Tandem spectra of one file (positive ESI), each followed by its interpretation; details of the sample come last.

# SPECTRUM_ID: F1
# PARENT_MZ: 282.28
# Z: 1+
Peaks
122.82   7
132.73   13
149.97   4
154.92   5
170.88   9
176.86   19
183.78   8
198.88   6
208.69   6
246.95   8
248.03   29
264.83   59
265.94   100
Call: Ion formula probably C18H36NO+. The call may need more than this one scan. It comes off at 3693 s. CE 35.

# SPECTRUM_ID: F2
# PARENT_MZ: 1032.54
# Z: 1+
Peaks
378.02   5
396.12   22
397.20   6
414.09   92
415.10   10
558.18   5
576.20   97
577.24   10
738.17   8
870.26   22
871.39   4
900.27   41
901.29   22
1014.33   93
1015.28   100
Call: Ion formula probably C50H82NO21+. The call may need more than this one scan. It comes off at 1499 s. CE 35.

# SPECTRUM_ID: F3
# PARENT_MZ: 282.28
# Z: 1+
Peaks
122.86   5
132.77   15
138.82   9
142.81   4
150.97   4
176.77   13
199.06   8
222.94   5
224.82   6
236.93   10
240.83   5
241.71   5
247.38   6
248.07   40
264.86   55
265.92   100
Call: Ion formula probably C18H36NO+. The call may need more than this one scan. It comes off at 3695 s. CE 35.

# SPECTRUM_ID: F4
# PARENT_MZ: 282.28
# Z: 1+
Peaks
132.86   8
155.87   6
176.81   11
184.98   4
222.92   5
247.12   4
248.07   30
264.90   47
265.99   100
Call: Ion formula probably C18H36NO+. The call may need more than this one scan. It comes off at 3690 s. CE 35.

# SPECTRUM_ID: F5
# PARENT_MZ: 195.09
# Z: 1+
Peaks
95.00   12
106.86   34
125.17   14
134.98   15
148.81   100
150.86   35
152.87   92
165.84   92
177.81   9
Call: Ion formula probably C8H11N4O2+. The call may need more than this one scan. It comes off at 1814 s. CE 35.

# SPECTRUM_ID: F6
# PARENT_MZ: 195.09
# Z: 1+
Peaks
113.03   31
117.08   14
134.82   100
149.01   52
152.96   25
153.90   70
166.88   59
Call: Ion formula probably C8H11N4O2+. The call may need more than this one scan. It comes off at 2267 s. CE 35.

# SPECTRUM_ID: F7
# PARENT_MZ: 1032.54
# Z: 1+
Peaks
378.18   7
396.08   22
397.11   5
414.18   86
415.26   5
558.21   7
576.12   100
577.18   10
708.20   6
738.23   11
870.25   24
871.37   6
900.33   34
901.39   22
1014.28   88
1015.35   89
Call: Ion formula probably C50H82NO21+. The call may need more than this one scan. It comes off at 1500 s. CE 35.

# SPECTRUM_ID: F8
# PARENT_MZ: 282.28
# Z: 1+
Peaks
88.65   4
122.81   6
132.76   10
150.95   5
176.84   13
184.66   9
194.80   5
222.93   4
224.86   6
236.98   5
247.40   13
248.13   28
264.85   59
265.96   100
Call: Ion formula probably C18H36NO+. The call may need more than this one scan. It comes off at 3680 s. CE 35.

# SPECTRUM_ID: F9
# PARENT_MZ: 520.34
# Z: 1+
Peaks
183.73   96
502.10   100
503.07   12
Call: Ion formula probably C26H51NO7P+. The call may need more than this one scan. It comes off at 2654 s. CE 35.

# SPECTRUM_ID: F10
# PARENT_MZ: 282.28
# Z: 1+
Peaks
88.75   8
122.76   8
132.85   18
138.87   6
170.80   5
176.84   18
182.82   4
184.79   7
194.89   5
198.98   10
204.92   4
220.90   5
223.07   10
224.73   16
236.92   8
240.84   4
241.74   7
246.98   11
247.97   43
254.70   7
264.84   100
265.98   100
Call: Ion formula probably C18H36NO+. The call may need more than this one scan. It comes off at 3701 s. CE 35.

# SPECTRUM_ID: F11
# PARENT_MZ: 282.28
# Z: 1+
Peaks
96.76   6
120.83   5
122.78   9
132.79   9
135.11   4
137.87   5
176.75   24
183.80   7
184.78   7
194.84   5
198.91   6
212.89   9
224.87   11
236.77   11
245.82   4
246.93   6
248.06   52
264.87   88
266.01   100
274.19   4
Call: Ion formula probably C18H36NO+. The call may need more than this one scan. It comes off at 3685 s. CE 35.

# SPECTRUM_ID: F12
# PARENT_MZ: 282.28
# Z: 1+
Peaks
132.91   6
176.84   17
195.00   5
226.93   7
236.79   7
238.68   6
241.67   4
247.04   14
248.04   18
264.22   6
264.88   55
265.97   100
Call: Ion formula probably C18H36NO+. The call may need more than this one scan. It comes off at 3698 s. CE 35.

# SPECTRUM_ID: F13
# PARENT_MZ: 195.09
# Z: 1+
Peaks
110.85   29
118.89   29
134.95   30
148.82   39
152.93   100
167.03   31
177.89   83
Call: Ion formula probably C8H11N4O2+. The call may need more than this one scan. It comes off at 2707 s. CE 35.

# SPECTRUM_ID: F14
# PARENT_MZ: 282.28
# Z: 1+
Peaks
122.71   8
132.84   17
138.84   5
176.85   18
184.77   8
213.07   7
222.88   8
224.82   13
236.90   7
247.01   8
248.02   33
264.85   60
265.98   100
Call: Ion formula probably C18H36NO+. The call may need more than this one scan. It comes off at 3696 s. CE 35.

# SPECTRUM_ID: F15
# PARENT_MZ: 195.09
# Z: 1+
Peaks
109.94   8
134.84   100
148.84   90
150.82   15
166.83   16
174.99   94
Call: Ion formula probably C8H11N4O2+. The call may need more than this one scan. It comes off at 2747 s. CE 35.

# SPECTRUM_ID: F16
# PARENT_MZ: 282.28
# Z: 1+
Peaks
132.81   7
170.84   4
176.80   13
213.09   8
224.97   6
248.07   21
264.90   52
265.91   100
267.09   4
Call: Ion formula probably C18H36NO+. The call may need more than this one scan. It comes off at 3686 s. CE 35.

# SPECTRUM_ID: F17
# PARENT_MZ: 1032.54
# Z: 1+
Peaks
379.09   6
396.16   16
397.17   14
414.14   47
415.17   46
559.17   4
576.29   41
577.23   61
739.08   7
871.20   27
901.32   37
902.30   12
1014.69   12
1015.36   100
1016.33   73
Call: Ion formula probably C50H82NO21+. The call may need more than this one scan. It comes off at 1499 s. CE 35.

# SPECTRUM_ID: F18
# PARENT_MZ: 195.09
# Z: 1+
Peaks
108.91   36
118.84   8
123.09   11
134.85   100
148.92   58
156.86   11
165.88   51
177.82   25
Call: Ion formula probably C8H11N4O2+. The call may need more than this one scan. It comes off at 1853 s. CE 35.

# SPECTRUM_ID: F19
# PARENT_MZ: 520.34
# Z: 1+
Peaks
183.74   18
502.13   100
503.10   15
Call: Ion formula probably C26H51NO7P+. The call may need more than this one scan. It comes off at 2703 s. CE 35.

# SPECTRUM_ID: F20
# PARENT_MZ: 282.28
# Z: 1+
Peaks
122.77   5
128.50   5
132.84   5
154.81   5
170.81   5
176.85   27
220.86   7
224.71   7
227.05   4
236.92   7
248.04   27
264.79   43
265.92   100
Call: Ion formula probably C18H36NO+. The call may need more than this one scan. It comes off at 3683 s. CE 35.

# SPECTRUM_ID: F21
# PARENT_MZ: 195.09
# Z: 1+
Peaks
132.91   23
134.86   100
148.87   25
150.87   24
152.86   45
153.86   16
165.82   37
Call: Ion formula probably C8H11N4O2+. The call may need more than this one scan. It comes off at 1655 s. CE 35.

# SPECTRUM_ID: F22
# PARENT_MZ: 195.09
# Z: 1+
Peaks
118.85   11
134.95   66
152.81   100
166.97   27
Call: Ion formula probably C8H11N4O2+. The call may need more than this one scan. It comes off at 2778 s. CE 35.

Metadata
Species named by the depositors: Solanum lycopersicum
Acquired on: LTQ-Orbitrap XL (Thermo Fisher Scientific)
Sample: ecotype: Micro-Tom; tissue: fruit; cultivar: Micro-Tom; dev stage: stage 2 fruit; organism: Solanum lycopersicum
Project: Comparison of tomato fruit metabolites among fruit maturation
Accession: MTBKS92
